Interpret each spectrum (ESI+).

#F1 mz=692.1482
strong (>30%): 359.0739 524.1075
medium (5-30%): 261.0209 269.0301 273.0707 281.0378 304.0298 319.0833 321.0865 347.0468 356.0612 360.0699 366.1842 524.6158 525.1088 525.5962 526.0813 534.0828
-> Formula candidates: C27H34NO18S+ (score 0.31, explains 90%); C30H30NO18+ (score 0.12, explains 87%). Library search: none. RT 213 s.

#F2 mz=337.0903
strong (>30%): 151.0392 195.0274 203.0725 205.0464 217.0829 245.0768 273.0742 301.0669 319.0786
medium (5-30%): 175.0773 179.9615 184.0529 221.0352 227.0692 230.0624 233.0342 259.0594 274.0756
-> Ion formula C16H17O8+; adduct and structure open. Some main peaks are unassigned, so the spectrum may be mixed. RT 215 s.

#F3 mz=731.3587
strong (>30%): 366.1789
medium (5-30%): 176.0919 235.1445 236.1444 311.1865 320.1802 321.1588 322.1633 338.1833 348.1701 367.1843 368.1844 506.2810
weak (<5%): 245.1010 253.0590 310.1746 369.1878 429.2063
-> Tentative composition C42H47N6O6+. Estimated probability 0.83. RT 224 s.
Peaks: 235.1445: C13H19N2O2+; 236.1444: C17H18N+; 320.1802: C13H26N3O6+; 348.1701: C21H22N3O2+
Possible structures for C21H23N3O3 [2M+H]+ (probability): Brevianamide A, CC1(C)C2CC34CCCN3C(=O)C2(CC12Nc1ccccc1C2=O)N=C4O, p=0.30; Brevianamide C, CC(C)C1CC23CCCN2C(=O)C1(C=C1Nc2ccccc2C1=O)NC3=O, p=0.17; Brevianamide D, CC(C)C1CC2(C=C3Nc4ccccc4C3=O)NC(=O)C13CCCN3C2=O, p=0.10; other, p=0.43

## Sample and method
Organism listed for the study: Fungi
MS platform: maXis
Study design: A collection of fungal isolates from varied environments profiled by LC-MS on a maXis instrument for the GNPS platform.
Method: maXis
Dataset: Fungi Collection
